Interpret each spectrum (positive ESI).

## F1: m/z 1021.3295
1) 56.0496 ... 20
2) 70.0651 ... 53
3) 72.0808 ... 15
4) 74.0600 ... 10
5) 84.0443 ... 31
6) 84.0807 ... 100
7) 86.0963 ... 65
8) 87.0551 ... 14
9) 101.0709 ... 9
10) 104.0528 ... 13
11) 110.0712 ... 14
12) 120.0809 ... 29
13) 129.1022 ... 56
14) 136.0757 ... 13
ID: By mass alone: 136.0757 C8H10NO+, 129.1022 C6H13N2O+, 120.0809 C8H10N+, 110.0712 C5H8N3+, 101.0709 C4H9N2O+, 87.0551 C3H7N2O+, 86.0963 C5H12N+, 84.0807 C5H10N+, 84.0443 C4H6NO+, 74.0600 C3H8NO+, 72.0808 C4H10N+, 70.0651 C4H8N+, 56.0496 C3H6N+. Possible markers: 120.0809 (phenylalanine immonium), 86.0963 (leucine or isoleucine immonium), 84.0807 (lysine or pipecolate immonium). Eluted at 338 s.

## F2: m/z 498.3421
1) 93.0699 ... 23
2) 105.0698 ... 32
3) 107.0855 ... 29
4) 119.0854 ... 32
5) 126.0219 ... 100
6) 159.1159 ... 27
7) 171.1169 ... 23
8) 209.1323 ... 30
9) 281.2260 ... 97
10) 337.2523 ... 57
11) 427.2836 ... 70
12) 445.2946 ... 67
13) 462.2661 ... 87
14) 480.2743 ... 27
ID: Best ion formula, uncertain: C27H48NO7+. Likely class: Steroids and steroid derivatives. Eluted at 340 s.
Assigned peaks: 93.0699 C7H9+; 105.0698 C8H9+; 107.0855 C8H11+; 119.0854 C9H11+; 159.1159 C12H15+; 171.1169 C13H15+; 209.1323 C16H17+; 337.2523 C24H33O+; 427.2836 C27H39O4+ (loss of H9NO3); 445.2946 C27H41O5+ (loss of 2 H2O + NH3)

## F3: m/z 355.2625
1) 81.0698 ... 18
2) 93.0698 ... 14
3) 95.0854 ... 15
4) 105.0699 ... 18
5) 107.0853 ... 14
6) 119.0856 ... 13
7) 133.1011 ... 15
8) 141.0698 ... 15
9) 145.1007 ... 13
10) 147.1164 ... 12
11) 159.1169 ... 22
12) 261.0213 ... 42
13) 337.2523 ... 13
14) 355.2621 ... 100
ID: The ion is C24H35O2+. Likely class: Steroids and steroid derivatives. Eluted at 342 s.
Assigned peaks: 81.0698 C6H9+; 93.0698 C7H9+; 95.0854 C7H11+; 105.0699 C8H9+; 107.0853 C8H11+; 119.0856 C9H11+; 133.1011 C10H13+; 141.0698 C11H9+; 145.1007 C11H13+; 147.1164 C11H15+; 159.1169 C12H15+; 337.2523 C24H33O+ (loss of H2O); 355.2621 C24H35O2+ (precursor)

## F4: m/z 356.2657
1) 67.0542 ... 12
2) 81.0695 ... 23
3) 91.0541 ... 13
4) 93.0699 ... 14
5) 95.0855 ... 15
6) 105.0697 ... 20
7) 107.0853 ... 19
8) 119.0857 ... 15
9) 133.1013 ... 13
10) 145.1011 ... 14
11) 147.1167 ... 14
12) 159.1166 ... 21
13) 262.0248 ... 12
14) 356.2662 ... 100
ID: The ion is C24H35O2+. What was isolated is the M+1 isotope of that ion. Eluted at 342 s.

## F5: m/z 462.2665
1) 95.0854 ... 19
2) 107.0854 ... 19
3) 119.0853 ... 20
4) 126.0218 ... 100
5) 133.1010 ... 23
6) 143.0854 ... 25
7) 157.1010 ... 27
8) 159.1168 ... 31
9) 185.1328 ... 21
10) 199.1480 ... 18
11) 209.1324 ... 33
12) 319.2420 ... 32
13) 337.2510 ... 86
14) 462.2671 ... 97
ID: Best ion formula, uncertain: C26H40NO4S+. Eluted at 343 s.
Assigned peaks: 95.0854 C7H11+; 107.0854 C8H11+; 119.0853 C9H11+; 126.0218 C2H8NO3S+; 133.1010 C10H13+; 143.0854 C11H11+; 157.1010 C12H13+; 159.1168 C12H15+; 185.1328 C14H17+; 199.1480 C15H19+; 209.1324 C16H17+; 319.2420 C24H31+; 462.2671 C26H40NO4S+ (precursor)

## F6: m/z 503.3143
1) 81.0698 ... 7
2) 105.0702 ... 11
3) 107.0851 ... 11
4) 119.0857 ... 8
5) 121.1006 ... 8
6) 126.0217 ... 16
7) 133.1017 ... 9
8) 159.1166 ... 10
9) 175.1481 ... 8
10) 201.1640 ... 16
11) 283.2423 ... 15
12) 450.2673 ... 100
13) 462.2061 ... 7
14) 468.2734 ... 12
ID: [M+NH4]+ of C25H43NO6S; best candidate, uncertain: CC(CC(=O)NCCS(=O)(=O)O)C1CCC2C3C(O)CC4CC(O)CCC4(C)C3CCC12C. Likely class: Steroids and steroid derivatives. Eluted at 345 s.
Assigned peaks: 81.0698 C6H9+; 105.0702 C8H9+; 107.0851 C8H11+; 119.0857 C9H11+; 121.1006 C9H13+; 126.0217 C2H8NO3S+; 133.1017 C10H13+; 159.1166 C12H15+; 175.1481 C13H19+; 201.1640 C15H21+; 450.2673 C25H40NO4S+ (loss of 2 H2O + NH3)
Chance of each structure for C25H43NO6S [M+NH4]+: CC(CC(=O)NCCS(=O)(=O)O)C1CCC2C3C(O)CC4CC(O)CCC4(C)C3CCC12C, p=59%; CC(CC(=O)NCCS(=O)(=O)O)C1CCC2C1C(C)CC1C2C(O)CC2CC(O)CCC21C, p=8%; not listed, p=33%

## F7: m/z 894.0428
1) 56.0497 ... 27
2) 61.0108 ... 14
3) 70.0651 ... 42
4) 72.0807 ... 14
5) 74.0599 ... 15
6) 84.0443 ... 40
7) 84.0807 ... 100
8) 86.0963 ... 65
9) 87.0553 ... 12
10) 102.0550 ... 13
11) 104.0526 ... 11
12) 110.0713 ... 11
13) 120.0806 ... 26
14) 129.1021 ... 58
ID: By mass alone: 129.1021 C6H13N2O+, 120.0806 C8H10N+, 110.0713 C5H8N3+, 102.0550 C4H8NO2+, 87.0553 C3H7N2O+, 86.0963 C5H12N+, 84.0807 C5H10N+, 84.0443 C4H6NO+, 74.0599 C3H8NO+, 72.0807 C4H10N+, 70.0651 C4H8N+, 56.0497 C3H6N+. Possible markers: 120.0806 (phenylalanine immonium), 86.0963 (leucine or isoleucine immonium), 84.0807 (lysine or pipecolate immonium). Eluted at 345 s.

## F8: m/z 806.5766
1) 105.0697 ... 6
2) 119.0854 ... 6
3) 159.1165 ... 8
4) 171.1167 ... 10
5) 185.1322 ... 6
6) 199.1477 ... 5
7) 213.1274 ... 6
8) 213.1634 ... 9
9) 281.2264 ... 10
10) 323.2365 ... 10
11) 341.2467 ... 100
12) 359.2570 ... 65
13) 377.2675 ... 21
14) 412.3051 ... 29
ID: Best ion formula, uncertain: C46H80NO10+. This ion alone may not settle the call. Eluted at 346 s.
Assigned peaks: 105.0697 C8H9+; 119.0854 C9H11+; 159.1165 C12H15+; 171.1167 C13H15+; 185.1322 C14H17+; 199.1477 C15H19+; 213.1274 C15H17O+; 213.1634 C16H21+; 281.2264 C21H29+; 323.2365 C23H31O+; 341.2467 C23H33O2+; 359.2570 C23H35O3+; 377.2675 C23H37O4+; 412.3051 C23H42NO5+

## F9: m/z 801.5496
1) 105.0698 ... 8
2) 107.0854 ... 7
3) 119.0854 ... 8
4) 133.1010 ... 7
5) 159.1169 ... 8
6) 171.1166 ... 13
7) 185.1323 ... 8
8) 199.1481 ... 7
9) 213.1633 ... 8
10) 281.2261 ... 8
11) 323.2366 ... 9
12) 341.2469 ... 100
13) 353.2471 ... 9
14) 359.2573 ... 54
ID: By mass alone: 171.1166 C13H15+, 159.1169 C12H15+, 133.1010 C10H13+, 119.0854 C9H11+, 107.0854 C8H11+, 105.0698 C8H9+. Eluted at 347 s.

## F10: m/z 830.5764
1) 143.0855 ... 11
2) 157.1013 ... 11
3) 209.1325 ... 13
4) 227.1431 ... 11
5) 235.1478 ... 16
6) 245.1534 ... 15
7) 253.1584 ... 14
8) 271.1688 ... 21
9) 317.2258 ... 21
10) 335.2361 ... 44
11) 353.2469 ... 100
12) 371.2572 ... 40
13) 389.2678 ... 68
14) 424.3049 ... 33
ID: [2M+NH4]+ of C24H38O5; best candidate, uncertain: 3-Dehydrocholic acid, CC(CCC(=O)O)C1CCC2C3C(O)CC4CC(=O)CCC4(C)C3CC(O)C12C. Likely class: Steroids and steroid derivatives. This ion alone may not settle the call. Eluted at 347 s.
Assigned peaks: 143.0855 C11H11+; 157.1013 C12H13+; 209.1325 C16H17+; 227.1431 C16H19O+; 235.1478 C18H19+; 245.1534 C16H21O2+; 253.1584 C18H21O+; 271.1688 C18H23O2+; 317.2258 C24H29+; 335.2361 C24H31O+; 353.2469 C24H33O2+; 371.2572 C24H35O3+; 389.2678 C24H37O4+; 424.3049 C24H42NO5+

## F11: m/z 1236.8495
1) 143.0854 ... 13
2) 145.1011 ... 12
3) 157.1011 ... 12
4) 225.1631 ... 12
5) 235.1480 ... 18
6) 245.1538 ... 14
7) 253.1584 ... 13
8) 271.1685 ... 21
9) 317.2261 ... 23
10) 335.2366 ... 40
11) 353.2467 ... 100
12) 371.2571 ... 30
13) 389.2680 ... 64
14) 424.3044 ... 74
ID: By mass alone: 157.1011 C12H13+, 145.1011 C11H13+, 143.0854 C11H11+. Eluted at 347 s.

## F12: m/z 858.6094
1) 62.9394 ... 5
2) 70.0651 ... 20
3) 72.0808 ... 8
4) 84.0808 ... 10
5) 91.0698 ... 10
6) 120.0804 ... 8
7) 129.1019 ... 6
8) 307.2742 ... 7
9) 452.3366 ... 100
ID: By mass alone: 129.1019 C6H13N2O+, 120.0804 C8H10N+, 84.0808 C5H10N+, 72.0808 C4H10N+, 70.0651 C4H8N+. Possible markers: 70.0651 (proline immonium). Eluted at 348 s.

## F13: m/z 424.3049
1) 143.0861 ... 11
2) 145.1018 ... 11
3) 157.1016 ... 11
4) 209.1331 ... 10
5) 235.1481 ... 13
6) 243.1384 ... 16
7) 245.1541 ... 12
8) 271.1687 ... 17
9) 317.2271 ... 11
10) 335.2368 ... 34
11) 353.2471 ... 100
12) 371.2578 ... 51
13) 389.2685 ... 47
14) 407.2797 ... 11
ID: [M+NH4]+ of C24H38O5; best candidate, uncertain: 3-alpha-7-beta-12-keto, CC(CCC(=O)O)C1CCC2C3C(O)CC4CC(O)CCC4(C)C3CC(=O)C12C. Likely class: Steroids and steroid derivatives. Eluted at 349 s.
Assigned peaks: 143.0861 C11H11+; 145.1018 C11H13+; 157.1016 C12H13+; 209.1331 C16H17+; 335.2368 C24H31O+ (loss of H11NO4); 353.2471 C24H33O2+ (loss of H9NO3); 371.2578 C24H35O3+ (loss of 2 H2O + NH3); 389.2685 C24H37O4+ (loss of H2O + NH3); 407.2797 C24H39O5+ (loss of NH3)
Chance of each structure for C24H38O5 [M+NH4]+: 3-alpha-7-beta-12-keto, CC(CCC(=O)O)C1CCC2C3C(O)CC4CC(O)CCC4(C)C3CC(=O)C12C, p=52%; CC(CCC(=O)O)C1CCC2C3CC(O)C4CC(O)CCC4(C)C3CC(=O)C12C, p=4%; not listed, p=44%

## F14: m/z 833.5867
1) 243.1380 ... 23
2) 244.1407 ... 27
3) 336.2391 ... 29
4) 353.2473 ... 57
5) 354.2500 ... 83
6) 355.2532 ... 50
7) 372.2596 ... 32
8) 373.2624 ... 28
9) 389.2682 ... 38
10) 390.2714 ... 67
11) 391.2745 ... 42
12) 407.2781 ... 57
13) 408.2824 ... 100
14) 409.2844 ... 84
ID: Unknown. Eluted at 349 s.

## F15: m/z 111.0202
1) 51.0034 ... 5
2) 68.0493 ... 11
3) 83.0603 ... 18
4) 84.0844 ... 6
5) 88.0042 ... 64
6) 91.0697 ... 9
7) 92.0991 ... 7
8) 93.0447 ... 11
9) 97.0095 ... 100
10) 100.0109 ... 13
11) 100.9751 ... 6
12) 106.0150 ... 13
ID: Unknown. Eluted at 352 s.

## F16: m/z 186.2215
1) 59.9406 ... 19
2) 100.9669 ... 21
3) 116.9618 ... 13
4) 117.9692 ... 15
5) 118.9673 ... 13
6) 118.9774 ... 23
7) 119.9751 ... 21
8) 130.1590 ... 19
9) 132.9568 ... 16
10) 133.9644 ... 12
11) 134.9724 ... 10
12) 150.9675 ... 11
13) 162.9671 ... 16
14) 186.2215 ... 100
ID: The ion is C12H28N+. Some main peaks are unassigned, so the spectrum may be mixed. Eluted at 353 s.

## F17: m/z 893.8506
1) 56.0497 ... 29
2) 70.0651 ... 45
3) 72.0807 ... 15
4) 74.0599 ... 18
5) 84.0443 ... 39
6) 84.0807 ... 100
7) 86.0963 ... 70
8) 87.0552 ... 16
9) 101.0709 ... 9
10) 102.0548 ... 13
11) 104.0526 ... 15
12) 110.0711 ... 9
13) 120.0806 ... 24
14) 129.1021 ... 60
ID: By mass alone: 129.1021 C6H13N2O+, 120.0806 C8H10N+, 110.0711 C5H8N3+, 102.0548 C4H8NO2+, 101.0709 C4H9N2O+, 87.0552 C3H7N2O+, 86.0963 C5H12N+, 84.0807 C5H10N+, 84.0443 C4H6NO+, 74.0599 C3H8NO+, 72.0807 C4H10N+, 70.0651 C4H8N+, 56.0497 C3H6N+. Possible markers: 120.0806 (phenylalanine immonium), 86.0963 (leucine or isoleucine immonium), 84.0807 (lysine or pipecolate immonium). Eluted at 353 s.

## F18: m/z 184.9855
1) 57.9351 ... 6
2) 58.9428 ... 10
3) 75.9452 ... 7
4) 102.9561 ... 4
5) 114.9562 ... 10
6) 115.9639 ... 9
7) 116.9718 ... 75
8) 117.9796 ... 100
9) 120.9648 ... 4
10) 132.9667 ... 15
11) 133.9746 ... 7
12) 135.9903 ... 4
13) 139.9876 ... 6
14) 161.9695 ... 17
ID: Reads as inorganic or metal-containing ion. Eluted at 354 s.

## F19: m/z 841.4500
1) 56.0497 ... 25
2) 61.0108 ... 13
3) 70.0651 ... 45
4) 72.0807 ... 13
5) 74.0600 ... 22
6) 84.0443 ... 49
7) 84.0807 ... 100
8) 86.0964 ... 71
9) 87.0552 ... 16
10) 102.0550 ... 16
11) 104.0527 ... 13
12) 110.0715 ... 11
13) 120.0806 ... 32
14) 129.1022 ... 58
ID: By mass alone: 129.1022 C6H13N2O+, 120.0806 C8H10N+, 110.0715 C5H8N3+, 102.0550 C4H8NO2+, 87.0552 C3H7N2O+, 86.0964 C5H12N+, 84.0807 C5H10N+, 84.0443 C4H6NO+, 74.0600 C3H8NO+, 72.0807 C4H10N+, 70.0651 C4H8N+, 56.0497 C3H6N+. Possible markers: 120.0806 (phenylalanine immonium), 86.0964 (leucine or isoleucine immonium), 84.0807 (lysine or pipecolate immonium). Eluted at 355 s.

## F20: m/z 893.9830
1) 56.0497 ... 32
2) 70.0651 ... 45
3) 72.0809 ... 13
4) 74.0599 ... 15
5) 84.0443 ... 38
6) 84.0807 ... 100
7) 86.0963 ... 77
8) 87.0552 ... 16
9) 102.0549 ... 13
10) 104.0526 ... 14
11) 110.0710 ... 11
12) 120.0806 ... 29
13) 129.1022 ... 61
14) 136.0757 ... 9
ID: By mass alone: 136.0757 C8H10NO+, 129.1022 C6H13N2O+, 120.0806 C8H10N+, 110.0710 C5H8N3+, 102.0549 C4H8NO2+, 87.0552 C3H7N2O+, 86.0963 C5H12N+, 84.0807 C5H10N+, 84.0443 C4H6NO+, 74.0599 C3H8NO+, 72.0809 C4H10N+, 70.0651 C4H8N+, 56.0497 C3H6N+. Possible markers: 120.0806 (phenylalanine immonium), 86.0963 (leucine or isoleucine immonium), 84.0807 (lysine or pipecolate immonium). Eluted at 355 s.

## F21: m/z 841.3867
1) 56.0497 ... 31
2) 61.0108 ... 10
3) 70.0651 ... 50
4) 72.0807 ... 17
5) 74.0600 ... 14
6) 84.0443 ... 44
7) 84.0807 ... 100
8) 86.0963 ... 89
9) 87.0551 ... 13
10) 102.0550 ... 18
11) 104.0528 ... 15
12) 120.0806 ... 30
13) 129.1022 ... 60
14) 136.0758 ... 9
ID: By mass alone: 136.0758 C8H10NO+, 129.1022 C6H13N2O+, 120.0806 C8H10N+, 102.0550 C4H8NO2+, 87.0551 C3H7N2O+, 86.0963 C5H12N+, 84.0807 C5H10N+, 84.0443 C4H6NO+, 74.0600 C3H8NO+, 72.0807 C4H10N+, 70.0651 C4H8N+, 56.0497 C3H6N+. Possible markers: 120.0806 (phenylalanine immonium), 86.0963 (leucine or isoleucine immonium), 84.0807 (lysine or pipecolate immonium). Eluted at 355 s.

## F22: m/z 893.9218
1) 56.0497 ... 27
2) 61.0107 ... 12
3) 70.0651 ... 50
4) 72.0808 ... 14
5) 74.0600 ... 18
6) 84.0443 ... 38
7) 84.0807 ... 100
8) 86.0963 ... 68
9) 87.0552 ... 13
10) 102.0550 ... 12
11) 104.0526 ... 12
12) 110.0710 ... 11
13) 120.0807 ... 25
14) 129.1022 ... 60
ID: By mass alone: 129.1022 C6H13N2O+, 120.0807 C8H10N+, 110.0710 C5H8N3+, 102.0550 C4H8NO2+, 87.0552 C3H7N2O+, 86.0963 C5H12N+, 84.0807 C5H10N+, 84.0443 C4H6NO+, 74.0600 C3H8NO+, 72.0808 C4H10N+, 70.0651 C4H8N+, 56.0497 C3H6N+. Possible markers: 120.0807 (phenylalanine immonium), 86.0963 (leucine or isoleucine immonium), 84.0807 (lysine or pipecolate immonium). Eluted at 358 s.

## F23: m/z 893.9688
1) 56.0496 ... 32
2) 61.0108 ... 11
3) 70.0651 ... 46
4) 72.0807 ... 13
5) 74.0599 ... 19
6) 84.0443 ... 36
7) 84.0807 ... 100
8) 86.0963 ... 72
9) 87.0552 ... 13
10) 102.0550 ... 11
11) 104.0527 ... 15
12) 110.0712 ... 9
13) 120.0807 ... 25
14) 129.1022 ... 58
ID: By mass alone: 129.1022 C6H13N2O+, 120.0807 C8H10N+, 110.0712 C5H8N3+, 102.0550 C4H8NO2+, 87.0552 C3H7N2O+, 86.0963 C5H12N+, 84.0807 C5H10N+, 84.0443 C4H6NO+, 74.0599 C3H8NO+, 72.0807 C4H10N+, 70.0651 C4H8N+, 56.0496 C3H6N+. Possible markers: 120.0807 (phenylalanine immonium), 86.0963 (leucine or isoleucine immonium), 84.0807 (lysine or pipecolate immonium). Eluted at 359 s.

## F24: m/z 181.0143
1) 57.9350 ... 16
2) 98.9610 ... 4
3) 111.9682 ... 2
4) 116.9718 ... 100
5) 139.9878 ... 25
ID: Reads as inorganic or metal-containing ion. Eluted at 359 s.

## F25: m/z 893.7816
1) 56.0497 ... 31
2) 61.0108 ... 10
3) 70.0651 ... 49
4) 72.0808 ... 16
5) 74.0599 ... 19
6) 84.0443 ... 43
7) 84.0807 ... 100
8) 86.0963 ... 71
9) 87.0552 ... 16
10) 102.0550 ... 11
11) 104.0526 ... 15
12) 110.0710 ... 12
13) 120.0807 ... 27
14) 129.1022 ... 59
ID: By mass alone: 129.1022 C6H13N2O+, 120.0807 C8H10N+, 110.0710 C5H8N3+, 102.0550 C4H8NO2+, 87.0552 C3H7N2O+, 86.0963 C5H12N+, 84.0807 C5H10N+, 84.0443 C4H6NO+, 74.0599 C3H8NO+, 72.0808 C4H10N+, 70.0651 C4H8N+, 56.0497 C3H6N+. Possible markers: 120.0807 (phenylalanine immonium), 86.0963 (leucine or isoleucine immonium), 84.0807 (lysine or pipecolate immonium). Eluted at 362 s.

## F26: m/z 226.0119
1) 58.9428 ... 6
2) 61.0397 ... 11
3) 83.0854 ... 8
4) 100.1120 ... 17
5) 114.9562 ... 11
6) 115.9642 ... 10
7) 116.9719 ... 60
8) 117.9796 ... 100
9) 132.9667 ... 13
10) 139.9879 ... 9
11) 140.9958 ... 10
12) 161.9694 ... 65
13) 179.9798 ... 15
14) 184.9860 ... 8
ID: Reads as inorganic or metal-containing ion. Eluted at 362 s.

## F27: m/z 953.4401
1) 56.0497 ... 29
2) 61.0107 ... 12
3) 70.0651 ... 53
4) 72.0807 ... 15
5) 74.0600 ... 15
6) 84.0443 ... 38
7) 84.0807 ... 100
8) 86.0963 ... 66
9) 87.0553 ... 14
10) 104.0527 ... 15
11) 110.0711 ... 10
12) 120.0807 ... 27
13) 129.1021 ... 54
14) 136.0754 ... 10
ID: By mass alone: 136.0754 C8H10NO+, 129.1021 C6H13N2O+, 120.0807 C8H10N+, 110.0711 C5H8N3+, 87.0553 C3H7N2O+, 86.0963 C5H12N+, 84.0807 C5H10N+, 84.0443 C4H6NO+, 74.0600 C3H8NO+, 72.0807 C4H10N+, 70.0651 C4H8N+, 56.0497 C3H6N+. Possible markers: 120.0807 (phenylalanine immonium), 86.0963 (leucine or isoleucine immonium), 84.0807 (lysine or pipecolate immonium). Eluted at 362 s.

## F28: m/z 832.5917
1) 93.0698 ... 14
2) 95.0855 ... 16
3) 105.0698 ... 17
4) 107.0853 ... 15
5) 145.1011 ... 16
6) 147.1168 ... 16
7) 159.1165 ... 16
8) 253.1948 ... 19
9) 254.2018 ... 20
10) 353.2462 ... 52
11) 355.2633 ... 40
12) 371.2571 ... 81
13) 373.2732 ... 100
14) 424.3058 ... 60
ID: Best ion formula, uncertain: C48H82NO10+. Likely class: Steroids and steroid derivatives. Eluted at 365 s.
Assigned peaks: 93.0698 C7H9+; 95.0855 C7H11+; 105.0698 C8H9+; 107.0853 C8H11+; 145.1011 C11H13+; 147.1168 C11H15+; 159.1165 C12H15+; 253.1948 C19H25+; 254.2018 C19H26+•; 353.2462 C24H33O2+; 355.2633 C24H35O2+; 371.2571 C24H35O3+; 373.2732 C24H37O3+; 424.3058 C24H42NO5+

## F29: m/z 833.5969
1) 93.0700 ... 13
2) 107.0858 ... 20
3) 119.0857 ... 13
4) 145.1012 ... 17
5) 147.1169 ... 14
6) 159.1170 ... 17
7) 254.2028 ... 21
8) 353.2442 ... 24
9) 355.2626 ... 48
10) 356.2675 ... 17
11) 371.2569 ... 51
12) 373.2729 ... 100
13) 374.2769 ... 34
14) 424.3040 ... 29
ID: Best ion formula, uncertain: C48H82NO10+. What was isolated is the M+1 isotope of that ion. Eluted at 365 s.

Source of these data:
Species: Mus musculus
Mass spectrometer: Q Exactive
This injection: material: gallbladder; extract: 70% methanol
Dataset: BAAT knockout mouse metabolome
Tags: Mouse, bile acid, BAAT
MassIVE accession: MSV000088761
